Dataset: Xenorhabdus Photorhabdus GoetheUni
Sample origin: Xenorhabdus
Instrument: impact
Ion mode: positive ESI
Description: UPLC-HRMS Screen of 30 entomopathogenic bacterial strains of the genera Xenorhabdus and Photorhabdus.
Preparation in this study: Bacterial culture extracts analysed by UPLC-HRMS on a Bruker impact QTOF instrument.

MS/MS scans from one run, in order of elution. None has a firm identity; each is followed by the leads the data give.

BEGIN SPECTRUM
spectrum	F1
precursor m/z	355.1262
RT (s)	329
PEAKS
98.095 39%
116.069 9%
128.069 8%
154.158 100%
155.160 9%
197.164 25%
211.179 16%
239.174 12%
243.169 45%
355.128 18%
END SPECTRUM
By mass alone: 154.158 C10H20N+, 116.069 C5H10NO2+, 98.095 C6H12N+.

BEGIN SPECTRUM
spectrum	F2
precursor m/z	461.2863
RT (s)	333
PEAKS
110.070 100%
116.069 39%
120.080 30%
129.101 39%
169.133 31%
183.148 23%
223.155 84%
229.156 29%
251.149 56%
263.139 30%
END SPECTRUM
By mass alone: 116.069 C5H10NO2+.

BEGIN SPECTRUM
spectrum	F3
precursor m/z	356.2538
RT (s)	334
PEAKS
98.094 20% (C6H12N+)
116.069 43% (C5H10NO2+)
120.079 16% (C8H10N+)
132.079 13% (C9H10N+)
144.080 34% (C10H10N+)
154.157 100% (C10H20N+)
155.161 15%
217.132 19%
239.175 27% (C13H23N2O2+)
243.170 48%
END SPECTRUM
C18H34N3O4+; most likely C18H33N3O4 as [M+H]+. No structure assigned. This scan alone may not settle the call.

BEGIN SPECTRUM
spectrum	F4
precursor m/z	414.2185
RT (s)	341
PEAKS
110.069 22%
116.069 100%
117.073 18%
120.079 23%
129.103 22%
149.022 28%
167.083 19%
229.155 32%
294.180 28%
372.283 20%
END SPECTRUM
By mass alone: 129.103 C6H13N2O+, 116.069 C5H10NO2+. Ranked ion formulas (unconfirmed): C23H32N3O2S+, score 0.17.

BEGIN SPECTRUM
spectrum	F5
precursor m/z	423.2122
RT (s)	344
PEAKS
128.070 12% (C6H10NO2+)
138.053 15% (C7H8NO2+)
174.076 45% (C7H12NO4+)
176.070 12% (C10H10NO2+)
215.106 11% (C14H15O2+)
232.133 64% (C14H18NO2+)
233.136 11%
250.143 100% (C14H20NO3+)
251.147 13%
423.212 83% (C21H31N2O7+ (precursor))
END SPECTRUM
Tentative composition C21H31N2O7+. Another ion of the same compound would help confirm this.

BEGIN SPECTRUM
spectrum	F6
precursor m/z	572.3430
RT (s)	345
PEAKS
126.053 15% (C6H8NO2+)
169.133 45% (C9H17N2O+)
197.128 56% (C10H17N2O2+)
217.133 22% (C13H17N2O+)
245.128 18%
302.150 12%
376.223 28%
473.275 100% (C25H37N4O5+ (loss of C5H9NO))
474.278 26%
572.343 47% (C30H46N5O6+ (precursor))
END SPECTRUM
[M+H]+ of C30H45N5O6; a weak lead is CC(C)CC(NC(=O)C(Cc1ccccc1)NC(=O)C1CCCN1C(=O)C1CCCN1C(=O)C(N)C(C)C)C(=O)O or something close to it.
Structure candidates for C30H45N5O6 [M+H]+, most likely first: CC(C)CC(NC(=O)C(Cc1ccccc1)NC(=O)C1CCCN1C(=O)C1CCCN1C(=O)C(N)C(C)C)C(=O)O (55%); CCC(C)C(NC(=O)C(Cc1ccccc1)NC(=O)C1CCCN1C(=O)C1CCCN1C(=O)C(N)C(C)C)C(=O)O (in silico) (5%); something else (40%)

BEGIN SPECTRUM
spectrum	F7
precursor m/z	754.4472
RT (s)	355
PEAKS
169.133 9% (C9H17N2O+)
197.128 24% (C10H17N2O2+)
229.153 8% (C11H21N2O3+)
263.138 26%
296.197 32%
360.191 100%
361.195 21%
395.265 14%
407.217 24%
754.453 42%
END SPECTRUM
C39H60N7O8+; most likely C39H59N7O8 as [M+H]+. No structure assigned. Likely class: Polypeptides.
Structure candidates for C39H59N7O8 [M+H]+, most likely first: CC(C)C(N)C(=O)N1CCCC1C(=O)NC(C(=O)NC(C(=O)N1CCCC1C(=O)N1CCCC1C(=O)NC(Cc1ccccc1)C(=O)O)C(C)C)C(C)C (in silico) (12%); something else (88%)

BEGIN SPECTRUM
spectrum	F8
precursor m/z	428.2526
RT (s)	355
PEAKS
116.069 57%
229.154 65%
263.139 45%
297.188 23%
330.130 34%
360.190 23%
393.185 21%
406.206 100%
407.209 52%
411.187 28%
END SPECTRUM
Neutral losses: C5H8 to 360.190. By mass alone: 116.069 C5H10NO2+.

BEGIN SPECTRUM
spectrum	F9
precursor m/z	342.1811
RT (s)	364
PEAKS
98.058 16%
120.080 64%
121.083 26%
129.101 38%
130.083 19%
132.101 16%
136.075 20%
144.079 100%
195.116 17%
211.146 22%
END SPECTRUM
Ranked ion formulas (unconfirmed): C19H24N3O3+, score 0.27.

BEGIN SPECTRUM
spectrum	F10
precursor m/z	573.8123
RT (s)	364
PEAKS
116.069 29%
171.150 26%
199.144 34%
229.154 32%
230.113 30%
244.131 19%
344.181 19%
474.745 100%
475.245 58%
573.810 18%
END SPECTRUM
By mass alone: 116.069 C5H10NO2+.

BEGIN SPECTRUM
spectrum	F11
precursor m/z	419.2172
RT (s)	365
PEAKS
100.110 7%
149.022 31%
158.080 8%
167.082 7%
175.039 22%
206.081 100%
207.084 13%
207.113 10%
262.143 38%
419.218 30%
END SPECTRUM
By mass alone: 100.110 C6H14N+. Ranked ion formulas (unconfirmed): C22H31N2O6+, score 0.36; C19H35N2O6S+, score 0.20.

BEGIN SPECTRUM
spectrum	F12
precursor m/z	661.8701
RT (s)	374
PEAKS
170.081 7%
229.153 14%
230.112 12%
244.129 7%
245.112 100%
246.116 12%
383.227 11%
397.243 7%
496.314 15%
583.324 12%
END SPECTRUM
Unassigned.

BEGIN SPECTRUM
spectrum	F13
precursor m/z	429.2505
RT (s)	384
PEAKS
100.074 55% (C5H10NO+)
116.069 76% (C5H10NO2+)
128.070 79% (C6H10NO2+)
129.102 100% (C6H13N2O+)
130.065 33% (C9H8N+)
144.080 46% (C10H10N+)
147.112 28% (C6H15N2O2+)
170.081 50%
171.093 33%
188.093 27%
END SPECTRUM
C23H33N4O4+; most likely C23H32N4O4 as [M+H]+. No structure assigned. This scan alone may not settle the call.

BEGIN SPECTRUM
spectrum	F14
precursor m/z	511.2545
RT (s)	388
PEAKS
130.065 12% (C9H8N+)
133.059 18% (C4H9N2O3+)
227.117 52% (C14H15N2O+)
229.152 19% (C11H21N2O3+)
240.137 12% (C16H18NO+)
255.113 100%
256.117 12%
256.153 26% (C13H22NO4+)
273.184 14% (C18H25O2+)
283.107 37% (C16H15N2O3+)
END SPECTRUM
C27H35N4O6+; most likely C27H34N4O6 as [M+H]+. No structure assigned.

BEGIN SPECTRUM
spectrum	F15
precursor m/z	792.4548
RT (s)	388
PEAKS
116.069 43% (C5H10NO2+)
133.060 36%
170.081 51%
183.151 40%
229.153 58%
244.128 100%
256.155 49%
273.182 80%
657.379 33%
788.441 60%
END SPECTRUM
C40H63N7NaO8+; most likely C40H63N7O8 as [M+Na]+. No structure assigned. Another ion of the same compound would help confirm this.
